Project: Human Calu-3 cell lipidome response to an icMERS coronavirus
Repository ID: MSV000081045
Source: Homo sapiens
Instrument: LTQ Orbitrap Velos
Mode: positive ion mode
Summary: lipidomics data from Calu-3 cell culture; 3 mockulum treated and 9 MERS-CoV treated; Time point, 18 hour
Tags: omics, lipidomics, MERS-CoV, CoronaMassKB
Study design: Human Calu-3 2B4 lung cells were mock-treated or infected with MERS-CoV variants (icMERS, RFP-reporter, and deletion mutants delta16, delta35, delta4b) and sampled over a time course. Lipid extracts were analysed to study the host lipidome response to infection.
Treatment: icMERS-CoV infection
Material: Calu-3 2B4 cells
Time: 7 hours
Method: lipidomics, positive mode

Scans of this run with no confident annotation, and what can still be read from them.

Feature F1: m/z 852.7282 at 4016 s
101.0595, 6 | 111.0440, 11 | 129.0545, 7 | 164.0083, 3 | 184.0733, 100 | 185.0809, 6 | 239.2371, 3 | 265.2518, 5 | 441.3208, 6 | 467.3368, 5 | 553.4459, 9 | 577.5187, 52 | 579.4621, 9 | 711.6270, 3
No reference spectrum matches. No confident formula. By mass alone: 129.0545 C6H9O3+, 111.0440 C6H7O2+.

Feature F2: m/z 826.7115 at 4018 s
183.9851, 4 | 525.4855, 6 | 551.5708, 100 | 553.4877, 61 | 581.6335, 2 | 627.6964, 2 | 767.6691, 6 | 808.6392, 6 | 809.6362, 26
The ion is C49H96NO8+. This scan alone may not settle the call.

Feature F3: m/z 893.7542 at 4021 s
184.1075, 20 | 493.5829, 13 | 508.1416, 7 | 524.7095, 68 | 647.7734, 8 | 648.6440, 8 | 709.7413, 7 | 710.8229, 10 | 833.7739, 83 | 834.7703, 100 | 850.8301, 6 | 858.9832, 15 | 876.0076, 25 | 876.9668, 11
Tentative composition C53H101N2O8+. This ion alone may not settle the call.

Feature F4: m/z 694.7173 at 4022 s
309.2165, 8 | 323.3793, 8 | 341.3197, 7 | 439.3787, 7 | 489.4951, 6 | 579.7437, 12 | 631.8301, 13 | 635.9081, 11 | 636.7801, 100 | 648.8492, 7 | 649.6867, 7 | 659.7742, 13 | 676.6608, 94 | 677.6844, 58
Reads as inorganic or metal-containing ion. (p = 0.65)

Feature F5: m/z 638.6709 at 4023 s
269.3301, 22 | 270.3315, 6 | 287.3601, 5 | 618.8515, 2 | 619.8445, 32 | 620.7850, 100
The ion is C42H86NO2+. What was isolated is the M+2 isotope of that ion.

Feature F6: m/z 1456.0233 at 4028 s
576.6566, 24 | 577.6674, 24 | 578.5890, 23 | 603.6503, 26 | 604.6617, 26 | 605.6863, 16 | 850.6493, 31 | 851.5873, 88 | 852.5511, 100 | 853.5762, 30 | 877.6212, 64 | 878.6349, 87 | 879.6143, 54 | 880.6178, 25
Tentative composition C81H149O17P2+. This ion alone may not settle the call. Some main peaks are unassigned, so the spectrum may be mixed.

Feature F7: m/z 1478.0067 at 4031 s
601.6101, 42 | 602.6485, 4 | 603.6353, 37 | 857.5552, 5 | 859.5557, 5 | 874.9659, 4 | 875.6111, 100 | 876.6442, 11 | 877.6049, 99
Tentative composition C81H148NaO17P2+. This scan alone may not settle the call. Some main peaks are unassigned, so the spectrum may be mixed.

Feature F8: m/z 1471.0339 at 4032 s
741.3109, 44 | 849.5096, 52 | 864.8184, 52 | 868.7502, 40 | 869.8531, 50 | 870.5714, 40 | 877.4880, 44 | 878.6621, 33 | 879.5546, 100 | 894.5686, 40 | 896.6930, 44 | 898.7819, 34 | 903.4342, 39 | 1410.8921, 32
Tentative composition C81H150NO17P2+. Some main peaks are unassigned, so the spectrum may be mixed.

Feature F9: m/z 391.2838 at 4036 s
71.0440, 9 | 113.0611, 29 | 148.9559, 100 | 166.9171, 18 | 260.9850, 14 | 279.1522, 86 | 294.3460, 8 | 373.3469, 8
Tentative composition C24H39O4+. This scan alone may not settle the call. Some main peaks are unassigned, so the spectrum may be mixed.

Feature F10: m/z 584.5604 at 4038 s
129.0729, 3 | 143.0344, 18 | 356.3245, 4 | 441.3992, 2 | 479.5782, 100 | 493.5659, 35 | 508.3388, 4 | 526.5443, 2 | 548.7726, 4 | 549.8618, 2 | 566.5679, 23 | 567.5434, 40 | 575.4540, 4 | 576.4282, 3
Tentative composition C36H74NO4+. Some main peaks are unassigned, so the spectrum may be mixed.

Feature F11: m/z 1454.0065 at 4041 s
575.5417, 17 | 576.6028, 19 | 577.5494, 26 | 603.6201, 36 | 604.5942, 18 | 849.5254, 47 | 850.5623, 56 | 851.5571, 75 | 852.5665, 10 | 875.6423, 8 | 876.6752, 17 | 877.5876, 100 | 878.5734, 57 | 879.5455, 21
Tentative composition C81H147O17P2+. This ion alone may not settle the call. Some main peaks are unassigned, so the spectrum may be mixed.

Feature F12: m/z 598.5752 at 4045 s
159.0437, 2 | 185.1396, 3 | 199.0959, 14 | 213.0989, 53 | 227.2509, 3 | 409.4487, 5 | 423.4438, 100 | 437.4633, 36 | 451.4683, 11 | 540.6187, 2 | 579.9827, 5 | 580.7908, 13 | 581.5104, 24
Tentative composition C37H76NO4+.

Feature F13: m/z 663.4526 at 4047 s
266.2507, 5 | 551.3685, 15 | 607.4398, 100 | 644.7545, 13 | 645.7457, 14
The ion is C42H64O4P+. This scan alone may not settle the call.

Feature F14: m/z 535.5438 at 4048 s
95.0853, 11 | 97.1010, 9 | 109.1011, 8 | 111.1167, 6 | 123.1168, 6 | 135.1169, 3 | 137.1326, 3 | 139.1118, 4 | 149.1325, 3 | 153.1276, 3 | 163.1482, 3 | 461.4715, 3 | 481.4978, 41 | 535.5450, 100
Reads as inorganic or metal-containing ion. This scan alone may not settle the call. (p = 0.78)

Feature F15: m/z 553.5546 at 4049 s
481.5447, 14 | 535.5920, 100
Reads as inorganic or metal-containing ion. This scan alone may not settle the call. (p = 0.78)

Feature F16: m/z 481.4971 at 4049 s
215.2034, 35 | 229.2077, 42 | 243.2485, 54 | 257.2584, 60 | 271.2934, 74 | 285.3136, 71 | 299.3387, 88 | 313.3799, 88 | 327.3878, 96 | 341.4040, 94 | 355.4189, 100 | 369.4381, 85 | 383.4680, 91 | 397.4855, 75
Tentative composition C32H65O2+. This scan alone may not settle the call. Some main peaks are unassigned, so the spectrum may be mixed.

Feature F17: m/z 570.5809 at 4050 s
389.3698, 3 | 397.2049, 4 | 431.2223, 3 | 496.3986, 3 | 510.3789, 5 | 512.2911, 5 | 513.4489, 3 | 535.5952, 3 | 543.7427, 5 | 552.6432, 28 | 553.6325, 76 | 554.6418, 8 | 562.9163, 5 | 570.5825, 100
Tentative composition C36H76NO3+. This scan alone may not settle the call.

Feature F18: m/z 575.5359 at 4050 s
93.0696, 27 C7H9+ | 95.0853, 95 C7H11+ | 97.1010, 47 C7H13+ | 107.0851, 27 C8H11+ | 109.1011, 52 C8H13+ | 111.1166, 25 C8H15+ | 121.1011, 79 C9H13+ | 123.1170, 29 C9H15+ | 135.1168, 54 C10H15+ | 137.1326, 20 C10H17+ | 149.1325, 34 C11H17+ | 163.1482, 11 C12H19+ | 237.2211, 10 C16H29O+ | 575.5391, 100 C36H72NaO3+ precursor
Tentative composition C36H72NaO3+. This ion alone may not settle the call. (p = 0.66)

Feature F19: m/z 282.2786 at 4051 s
95.0853, 9 C7H11+ | 97.1010, 14 C7H13+ | 109.1012, 7 C8H13+ | 111.1168, 9 C8H15+ | 114.0913, 10 C6H12NO+ | 121.1013, 7 C9H13+ | 128.1071, 9 C7H14NO+ | 135.1170, 12 C10H15+ | 142.1227, 7 C8H16NO+ | 149.1326, 11 C11H17+ | 163.1483, 7 | 247.2424, 35 C18H31+ | 265.2528, 31 C18H33O+ | 282.2795, 100 C18H36NO+ precursor
A weak lead: FA 18:1 amide, C18H35NO, [M+H]+. (p = 0.61)

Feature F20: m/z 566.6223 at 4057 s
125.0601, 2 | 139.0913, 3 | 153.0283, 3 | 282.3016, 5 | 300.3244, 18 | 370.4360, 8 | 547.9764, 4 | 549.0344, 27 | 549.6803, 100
Tentative composition C38H80NO+. This scan alone may not settle the call. Some main peaks are unassigned, so the spectrum may be mixed.

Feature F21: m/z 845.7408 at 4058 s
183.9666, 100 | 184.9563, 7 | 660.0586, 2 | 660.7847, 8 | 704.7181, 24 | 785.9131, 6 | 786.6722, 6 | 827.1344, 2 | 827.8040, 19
Tentative composition C49H102N2O6P+. This scan alone may not settle the call.

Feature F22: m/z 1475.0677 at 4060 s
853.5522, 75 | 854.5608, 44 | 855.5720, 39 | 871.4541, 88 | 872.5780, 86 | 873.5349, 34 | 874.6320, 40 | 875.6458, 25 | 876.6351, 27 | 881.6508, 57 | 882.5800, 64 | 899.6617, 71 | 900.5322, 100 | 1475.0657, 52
Tentative composition C81H154NO17P2+. This scan alone may not settle the call. Some main peaks are unassigned, so the spectrum may be mixed.

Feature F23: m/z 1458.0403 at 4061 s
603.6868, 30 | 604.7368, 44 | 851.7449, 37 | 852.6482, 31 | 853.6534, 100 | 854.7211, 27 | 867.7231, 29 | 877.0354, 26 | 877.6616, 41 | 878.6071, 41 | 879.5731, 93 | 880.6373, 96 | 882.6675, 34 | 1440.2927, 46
Tentative composition C81H151O17P2+. This ion alone may not settle the call. Some main peaks are unassigned, so the spectrum may be mixed.

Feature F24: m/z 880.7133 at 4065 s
183.9997, 100 C3H7NO6P+ | 581.5953, 3 | 594.7048, 2 | 605.6942, 5 C43H89+ | 607.6992, 5 | 697.6980, 5 | 739.7545, 15 | 798.7269, 3 | 820.6960, 33 C50H95NO5P+ | 821.7147, 55 C51H98O5P+ | 837.7303, 24 | 862.0111, 4 | 862.9428, 6 | 863.8951, 7
A weak lead: PC 44:2, C52H100NO8P, [M+H-H2O]+. (p = 0.56)

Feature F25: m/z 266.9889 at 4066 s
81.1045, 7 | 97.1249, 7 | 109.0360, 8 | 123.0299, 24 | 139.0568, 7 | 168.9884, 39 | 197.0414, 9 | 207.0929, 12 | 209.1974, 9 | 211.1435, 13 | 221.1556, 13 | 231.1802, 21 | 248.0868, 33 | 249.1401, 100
Reads as inorganic or metal-containing ion. This scan alone may not settle the call. (p = 0.78)

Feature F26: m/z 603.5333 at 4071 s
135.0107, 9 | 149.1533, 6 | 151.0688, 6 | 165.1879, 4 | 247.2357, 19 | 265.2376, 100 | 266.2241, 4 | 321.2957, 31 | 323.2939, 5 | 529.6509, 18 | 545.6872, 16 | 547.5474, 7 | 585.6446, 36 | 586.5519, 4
Tentative composition C39H71O4+.

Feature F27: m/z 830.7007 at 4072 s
184.0007, 100 C3H7NO6P+ | 184.9911, 4 | 689.7305, 98 | 771.7812, 2 | 812.9177, 6 | 813.8328, 2
Tentative composition C48H97NO7P+. This scan alone may not settle the call. (p = 0.66)

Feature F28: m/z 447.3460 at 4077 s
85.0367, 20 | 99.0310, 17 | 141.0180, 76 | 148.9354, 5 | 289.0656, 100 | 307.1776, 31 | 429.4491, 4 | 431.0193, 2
Tentative composition C28H47O4+. This scan alone may not settle the call. Some main peaks are unassigned, so the spectrum may be mixed.

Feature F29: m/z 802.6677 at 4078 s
183.9999, 100 C3H7NO6P+ | 661.7490, 9 | 783.9826, 3 | 784.9310, 5
Likely the lipid PC O-38:1 (C46H92NO7P, [M+H]+). This scan alone may not settle the call. (p = 0.79)
